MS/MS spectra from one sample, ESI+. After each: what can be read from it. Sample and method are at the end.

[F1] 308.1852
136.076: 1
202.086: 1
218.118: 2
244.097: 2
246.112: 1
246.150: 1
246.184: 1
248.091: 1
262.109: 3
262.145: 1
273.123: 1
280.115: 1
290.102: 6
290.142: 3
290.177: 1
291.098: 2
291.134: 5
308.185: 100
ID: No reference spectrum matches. No formula scored well. By mass alone: 136.076 C8H10NO+. Retention 2.4 min.

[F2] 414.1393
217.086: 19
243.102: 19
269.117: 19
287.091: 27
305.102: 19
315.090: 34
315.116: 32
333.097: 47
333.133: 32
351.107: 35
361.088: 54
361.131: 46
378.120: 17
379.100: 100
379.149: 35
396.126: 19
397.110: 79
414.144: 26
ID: Ion C18H24NO10+, likely [M+NH4]+ of C18H20O10; structure open. Retention 2.7 min.

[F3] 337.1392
124.076: 3 C7H10NO+
247.144: 2 C14H19N2O2+ (loss of C2H2O4)
248.128: 2 C14H18NO3+ (loss of C2H3NO3)
273.077: 2
273.124: 6 C15H17N2O3+ (loss of CH2O2 + H2O)
274.105: 2
275.139: 6 C15H19N2O3+ (loss of CH2O3)
277.118: 3 C14H17N2O4+ (loss of C2H4O2)
291.095: 3
291.133: 8 C15H19N2O4+ (loss of CH2O2)
293.147: 5
301.114: 4
305.112: 3 C15H17N2O5+ (loss of CH4O)
319.091: 5
319.129: 24 C16H19N2O5+ (loss of H2O)
319.166: 5
320.116: 7
337.139: 100 C16H21N2O6+ precursor
ID: Ion C16H21N2O6+, likely [M+H]+ of C16H20N2O6; structure open. Retention 2.4 min.

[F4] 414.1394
227.107: 21 C15H15O2+ (loss of C3H9NO8)
259.096: 22 C15H15O4+ (loss of C3H9NO6)
271.097: 25 C16H15O4+ (loss of C2H9NO6)
287.091: 25 C16H15O5+ (loss of C2H9NO5)
305.102: 25 C16H17O6+ (loss of C2H7NO4)
315.085: 35 C17H15O6+ (loss of CH9NO4)
315.122: 42
333.097: 57 C17H17O7+ (loss of CH7NO3)
333.134: 35
343.118: 32
351.109: 43 C17H19O8+ (loss of CH5NO2)
361.091: 59 C18H17O8+ (loss of 2 H2O + NH3)
361.130: 41
379.102: 100 C18H19O9+ (loss of H2O + NH3)
379.141: 53
397.108: 62
397.156: 22
414.144: 25 C18H24NO10+ precursor
ID: Ion C18H24NO10+, likely [M+NH4]+ of C18H20O10; structure open. Retention 2.8 min.

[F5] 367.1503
114.091: 9 C6H12NO+
229.086: 8 C14H13O3+ (loss of C3H10N2O4)
257.118: 10 C16H17O3+ (loss of CH6N2O4)
289.117: 10 C12H19NO7+•
303.093: 9
303.128: 9
304.119: 8 C16H18NO5+ (loss of CH5NO2)
307.126: 10
321.105: 8
321.143: 9 C16H21N2O5+ (loss of CH2O2)
331.088: 7
331.127: 14 C17H19N2O5+ (loss of 2 H2O)
332.115: 8
335.122: 11 C16H19N2O6+ (loss of CH4O)
349.100: 22
349.139: 41 C17H21N2O6+ (loss of H2O)
350.127: 18
367.151: 100 C17H23N2O7+ precursor
ID: Tentative composition C17H23N2O7+. Another ion of the same compound would help confirm this. Retention 2.7 min.

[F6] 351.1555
125.060: 3 C7H9O2+
145.101: 3 C11H13+
244.097: 3 C14H14NO3+ (loss of C3H9NO3)
287.097: 6
287.135: 4 C13H21NO6+•
288.121: 3
289.154: 3 C16H21N2O3+ (loss of CH2O3)
291.133: 4 C15H19N2O4+ (loss of C2H4O2)
305.110: 6
305.148: 6 C16H21N2O4+ (loss of CH2O2)
315.095: 3
315.131: 4
319.093: 2
319.129: 5 C16H19N2O5+ (loss of CH4O)
333.107: 17
333.144: 19 C17H21N2O5+ (loss of H2O)
334.136: 6
351.156: 100 C17H23N2O6+ precursor
ID: Tentative composition C17H23N2O6+. A better scan would help confirm this. Retention 2.7 min.

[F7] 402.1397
189.091: 19 C12H13O2+
201.091: 18 C13H13O2+
247.097: 20 C14H15O4+ (loss of C3H9NO6)
259.097: 19 C15H15O4+ (loss of C2H9NO6)
275.092: 33 C15H15O5+ (loss of C2H9NO5)
293.101: 26 C15H17O6+ (loss of C2H7NO4)
303.086: 38 C16H15O6+ (loss of CH9NO4)
303.122: 31
321.097: 66 C16H17O7+ (loss of CH7NO3)
321.134: 35
331.081: 19 C17H15O7+ (loss of H9NO3)
331.118: 29
339.108: 55 C16H19O8+ (loss of CH5NO2)
349.092: 68 C17H17O8+ (loss of 2 H2O + NH3)
349.129: 44
367.100: 100
367.146: 49
385.110: 53
ID: Ion C17H24NO10+, likely [M+NH4]+ of C17H20O10; structure open. Retention 2.7 min.

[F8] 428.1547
241.087: 20
259.097: 25 C15H15O4+ (loss of C4H11NO6)
285.111: 31 C17H17O4+ (loss of C2H9NO6)
287.090: 21 C16H15O5+ (loss of C3H11NO5)
301.106: 28 C17H17O5+ (loss of C2H9NO5)
319.117: 18 C17H19O6+ (loss of C2H7NO4)
329.102: 42 C18H17O6+ (loss of CH9NO4)
347.113: 68 C18H19O7+ (loss of CH7NO3)
357.097: 26 C19H17O7+ (loss of H9NO3)
357.134: 18
365.126: 45
375.108: 59 C19H19O8+ (loss of 2 H2O + NH3)
375.145: 24
393.080: 21
393.119: 100 C19H21O9+ (loss of H2O + NH3)
410.108: 19
411.129: 66 C19H23O10+ (loss of NH3)
428.154: 39 C19H26NO10+ precursor
ID: Ion C19H26NO10+, likely [M+NH4]+ of C19H22O10; structure open. Retention 2.8 min.

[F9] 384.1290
285.078: 28
285.112: 53
303.087: 58 C16H15O6+ (loss of CH7NO3)
303.123: 34
320.113: 38 C16H18NO6+ (loss of CH2O2 + H2O)
321.100: 34
331.081: 41 C17H15O7+ (loss of 2 H2O + NH3)
331.117: 59
338.125: 41
348.109: 51 C17H18NO7+ (loss of 2 H2O)
348.147: 31
349.090: 100 C17H17O8+ (loss of H2O + NH3)
349.133: 80
366.116: 95 C17H20NO8+ (loss of H2O)
366.157: 41
367.105: 76
367.147: 67
384.131: 24 C17H22NO9+ precursor
ID: Tentative composition C17H22NO9+. Retention 2.5 min.

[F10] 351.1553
114.092: 6 C6H12NO+
152.070: 2 C8H10NO2+ (loss of C9H13NO4)
287.097: 3
287.134: 3
289.118: 5 C15H17N2O4+ (loss of C2H6O2)
291.133: 2 C15H19N2O4+ (loss of C2H4O2)
305.112: 6 C15H17N2O5+ (loss of C2H6O)
305.147: 3
307.128: 2 C15H19N2O5+ (loss of C2H4O)
315.093: 2
315.131: 4
319.129: 7 C16H19N2O5+ (loss of CH4O)
333.107: 10
333.144: 16 C17H21N2O5+ (loss of H2O)
333.183: 2
334.092: 3
334.136: 6
351.156: 100 C17H23N2O6+ precursor
ID: Tentative composition C17H23N2O6+. Retention 2.6 min.

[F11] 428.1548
114.091: 78
241.086: 22
243.101: 22 C15H15O3+ (loss of C4H11NO7)
257.118: 21 C16H17O3+ (loss of C3H9NO7)
273.113: 24 C16H17O4+ (loss of C3H9NO6)
283.096: 33 C17H15O4+ (loss of C2H11NO6)
301.106: 30 C17H17O5+ (loss of C2H9NO5)
329.102: 38 C18H17O6+ (loss of CH9NO4)
347.076: 27 C17H15O8+ (loss of C2H11NO2)
347.113: 69 C18H19O7+ (loss of CH7NO3)
357.095: 30 C19H17O7+ (loss of H9NO3)
365.126: 41
375.107: 79 C19H19O8+ (loss of 2 H2O + NH3)
375.147: 24
393.080: 37
393.122: 100
411.132: 78
428.152: 45 C19H26NO10+ precursor
ID: Composition C19H26NO10+; not identified further. Retention 2.7 min.

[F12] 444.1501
259.097: 25 C15H15O4+ (loss of C4H11NO7)
271.096: 24 C16H15O4+ (loss of C3H11NO7)
273.111: 24 C16H17O4+ (loss of C3H9NO7)
299.090: 33 C17H15O5+ (loss of C2H11NO6)
301.106: 27 C17H17O5+ (loss of C2H9NO6)
317.102: 30 C17H17O6+ (loss of C2H9NO5)
335.113: 26 C17H19O7+ (loss of C2H7NO4)
345.099: 48
345.131: 52
363.108: 75 C18H19O8+ (loss of CH7NO3)
363.145: 26
373.091: 43 C19H17O8+ (loss of H9NO3)
373.130: 27
381.117: 60 C18H21O9+ (loss of CH5NO2)
391.096: 79
391.148: 51 C16H25NO10+•
409.110: 100
427.123: 57 C19H23O11+ (loss of NH3)
ID: Composition C19H26NO11+; not identified further. Retention 2.9 min.

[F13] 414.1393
114.091: 72
241.086: 20 C15H13O3+ (loss of C3H11NO7)
269.116: 18
271.097: 25 C16H15O4+ (loss of C2H9NO6)
287.091: 36 C16H15O5+ (loss of C2H9NO5)
287.127: 22 C17H19O4+ (loss of CH5NO6)
315.085: 34 C17H15O6+ (loss of CH9NO4)
315.122: 32
333.097: 61 C17H17O7+ (loss of CH7NO3)
333.133: 23
343.118: 20
351.108: 44 C17H19O8+ (loss of CH5NO2)
361.091: 61 C18H17O8+ (loss of 2 H2O + NH3)
361.130: 42
379.098: 100
379.140: 51
396.130: 25 C18H22NO9+ (loss of H2O)
397.109: 72
ID: Composition C18H24NO10+; not identified further. Retention 2.6 min.

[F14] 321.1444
157.101: 1 C12H13+ (loss of C4H8N2O5)
173.095: 1 C12H13O+ (loss of C4H8N2O4)
174.091: 1 C11H12NO+ (loss of C5H9NO4)
257.119: 1
258.076: 1 C14H12NO4+ (loss of C2H9NO)
258.111: 3
261.123: 1 C14H17N2O3+ (loss of C2H4O2)
275.100: 4
275.137: 4
277.118: 1 C14H17N2O4+ (loss of C2H4O)
277.154: 2 C15H21N2O3+ (loss of CO2)
285.085: 1
289.117: 3 C15H17N2O4+ (loss of CH4O)
303.096: 7
303.133: 16 C16H19N2O4+ (loss of H2O)
303.171: 3
304.119: 3 C16H18NO5+ (loss of NH3)
321.145: 100 C16H21N2O5+ precursor
ID: Composition C16H21N2O5+; not identified further. A better scan would help confirm this. Retention 2.5 min.

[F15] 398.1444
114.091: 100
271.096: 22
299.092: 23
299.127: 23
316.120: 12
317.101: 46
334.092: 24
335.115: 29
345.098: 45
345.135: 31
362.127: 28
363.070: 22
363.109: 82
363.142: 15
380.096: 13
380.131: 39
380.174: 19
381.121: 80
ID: Composition C18H24NO9+; not identified further. A better scan would help confirm this. Retention 2.6 min.

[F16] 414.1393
243.101: 23 C15H15O3+ (loss of C3H9NO7)
259.096: 23 C15H15O4+ (loss of C3H9NO6)
287.091: 31 C16H15O5+ (loss of C2H9NO5)
289.108: 22 C16H17O5+ (loss of C2H7NO5)
305.102: 21 C16H17O6+ (loss of C2H7NO4)
315.086: 30 C17H15O6+ (loss of CH9NO4)
315.122: 26
333.097: 50 C17H17O7+ (loss of CH7NO3)
343.080: 20 C18H15O7+ (loss of H9NO3)
343.119: 26
350.123: 13 C17H20NO7+ (loss of CH2O2 + H2O)
351.107: 46 C17H19O8+ (loss of CH5NO2)
361.089: 47
361.129: 32
378.121: 24
379.099: 100
379.140: 34
397.113: 56 C18H21O10+ (loss of NH3)
ID: Ion C18H24NO10+, likely [M+NH4]+ of C18H20O10; structure open. Retention 2.4 min.

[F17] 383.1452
114.091: 14 C6H12NO+
157.101: 16 C12H13+
229.086: 14 C14H13O3+ (loss of C3H10N2O5)
259.098: 15 C15H15O4+ (loss of C2H8N2O4)
273.111: 17 C16H17O4+ (loss of CH6N2O4)
283.098: 14
301.108: 26
302.103: 15 C16H16NO5+ (loss of CH7NO3)
319.122: 28
323.123: 18 C15H19N2O6+ (loss of C2H4O2)
337.138: 19 C16H21N2O6+ (loss of CH2O2)
347.120: 35
348.109: 24 C17H18NO7+ (loss of H2O + NH3)
351.118: 15 C16H19N2O7+ (loss of CH4O)
365.093: 16
365.133: 73 C17H21N2O7+ (loss of H2O)
366.118: 38 C17H20NO8+ (loss of NH3)
383.145: 100 C17H23N2O8+ precursor
ID: Tentative composition C17H23N2O8+. Retention 2.7 min.

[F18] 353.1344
110.060: 8 C6H8NO+
143.086: 4 C11H11+
243.102: 7 C15H15O3+ (loss of CH6N2O4)
263.140: 4 C14H19N2O3+ (loss of C2H2O4)
271.098: 8
289.113: 16
290.103: 11 C15H16NO5+ (loss of CH5NO2)
291.133: 13 C15H19N2O4+ (loss of CH2O3)
293.112: 9
307.127: 24
308.112: 4 C15H18NO6+ (loss of CH3NO)
317.110: 25
318.098: 11 C16H16NO6+ (loss of H2O + NH3)
321.109: 11 C15H17N2O6+ (loss of CH4O)
335.123: 68 C16H19N2O6+ (loss of H2O)
335.161: 17
336.110: 20
353.134: 100 C16H21N2O7+ precursor
ID: Tentative composition C16H21N2O7+. Retention 2.5 min.

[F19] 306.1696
94.065: 1 C6H8N+
118.086: 2 C5H12NO2+ (loss of C12H12O2)
200.106: 1 C13H14NO+ (loss of C4H10O3)
202.085: 1 C12H12NO2+ (loss of C5H12O2)
262.145: 1 C15H20NO3+ (loss of C2H4O)
262.180: 1 C16H24NO2+ (loss of CO2)
288.088: 1
288.126: 2
288.160: 2 C17H22NO3+ (loss of H2O)
289.118: 2
306.170: 100 C17H24NO4+ precursor
ID: Ion C17H24NO4+, likely [M+H]+ of C17H23NO4; structure open. A better scan would help confirm this. Retention 2.4 min.

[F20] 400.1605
111.044: 28 C6H7O2+
155.034: 34 C7H7O4+
273.075: 31 C15H13O5+ (loss of C3H13NO4)
273.111: 43 C16H17O4+ (loss of C2H9NO5)
301.070: 34 C16H13O6+ (loss of C2H13NO3)
301.107: 39 C17H17O5+ (loss of CH9NO4)
319.081: 75 C16H15O7+ (loss of C2H11NO2)
319.118: 55 C17H19O6+ (loss of CH7NO3)
329.102: 28 C18H17O6+ (loss of H9NO3)
337.092: 52 C16H17O8+ (loss of C2H9NO)
337.129: 31 C17H21O7+ (loss of CH5NO2)
347.075: 44
347.114: 80 C18H19O7+ (loss of 2 H2O + NH3)
365.082: 100
365.127: 100
382.113: 29
383.098: 57
383.143: 55
ID: Ion C18H26NO9+, likely [M+NH4]+ of C18H22O9; structure open. Retention 2.4 min.

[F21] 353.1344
114.092: 8 C6H12NO+
201.091: 9 C13H13O2+ (loss of C3H8N2O5)
204.101: 7 C12H14NO2+ (loss of C4H7NO5)
215.108: 9
243.102: 8 C15H15O3+ (loss of CH6N2O4)
289.113: 19
290.103: 10 C15H16NO5+ (loss of CH5NO2)
293.112: 11 C14H17N2O5+ (loss of C2H4O2)
303.096: 9 C15H15N2O5+ (loss of CH6O2)
307.127: 24
317.108: 17
318.100: 8
321.108: 9 C15H17N2O6+ (loss of CH4O)
335.082: 7
335.124: 72 C16H19N2O6+ (loss of H2O)
335.163: 13
336.109: 25 C16H18NO7+ (loss of NH3)
353.134: 100 C16H21N2O7+ precursor
ID: Tentative composition C16H21N2O7+. Retention 2.6 min.

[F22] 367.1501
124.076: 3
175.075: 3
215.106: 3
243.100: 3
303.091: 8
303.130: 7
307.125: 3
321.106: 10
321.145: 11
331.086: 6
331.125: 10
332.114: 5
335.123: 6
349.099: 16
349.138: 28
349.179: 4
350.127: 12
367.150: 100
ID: Composition C17H23N2O7+; not identified further. A better scan would help confirm this. Retention 2.4 min.

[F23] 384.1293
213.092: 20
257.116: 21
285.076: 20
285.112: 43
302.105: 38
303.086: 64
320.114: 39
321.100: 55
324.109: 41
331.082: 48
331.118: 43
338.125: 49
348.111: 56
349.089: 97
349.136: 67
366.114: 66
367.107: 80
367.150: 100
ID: Tentative composition C17H22NO9+. A better scan would help confirm this. Retention 2.4 min.

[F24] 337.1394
159.080: 4 C11H11O+ (loss of C5H10N2O5)
185.097: 4 C13H13O+ (loss of C3H8N2O5)
227.107: 4 C15H15O2+ (loss of CH6N2O4)
273.120: 7 C12H19NO6+•
274.107: 5 C15H16NO4+ (loss of CH5NO2)
275.139: 5 C15H19N2O3+ (loss of CH2O3)
277.118: 8 C14H17N2O4+ (loss of C2H4O2)
291.095: 5
291.132: 14
292.118: 5 C15H18NO5+ (loss of CH3NO)
293.148: 4 C15H21N2O4+ (loss of CO2)
301.113: 5
305.112: 7 C15H17N2O5+ (loss of CH4O)
319.090: 7
319.128: 34 C16H19N2O5+ (loss of H2O)
319.167: 5
320.115: 10
337.139: 100 C16H21N2O6+ precursor
ID: Tentative composition C16H21N2O6+. Retention 2.7 min.

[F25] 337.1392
124.076: 4 C7H10NO+
159.117: 4 C12H15+ (loss of C4H6N2O6)
173.096: 4 C12H13O+ (loss of C4H8N2O5)
187.075: 4 C12H11O2+ (loss of C4H10N2O4)
230.118: 4 C14H16NO2+ (loss of C2H5NO4)
273.119: 6
275.138: 8 C15H19N2O3+ (loss of CH2O3)
277.118: 12 C14H17N2O4+ (loss of C2H4O2)
291.132: 11
292.118: 5 C15H18NO5+ (loss of CH3NO)
301.114: 7
302.102: 5 C16H16NO5+ (loss of H2O + NH3)
305.112: 9 C15H17N2O5+ (loss of CH4O)
319.090: 5
319.128: 35 C16H19N2O5+ (loss of H2O)
319.164: 7
320.114: 12 C16H18NO6+ (loss of NH3)
337.139: 100 C16H21N2O6+ precursor
ID: Tentative composition C16H21N2O6+. Retention 2.8 min.

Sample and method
Source given for the study: environmental samples
Mass spectrometer: Q Exactive
This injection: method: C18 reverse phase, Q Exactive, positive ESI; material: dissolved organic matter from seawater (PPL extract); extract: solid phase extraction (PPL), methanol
Title: Lab ETNP 2017 and 2018
Repository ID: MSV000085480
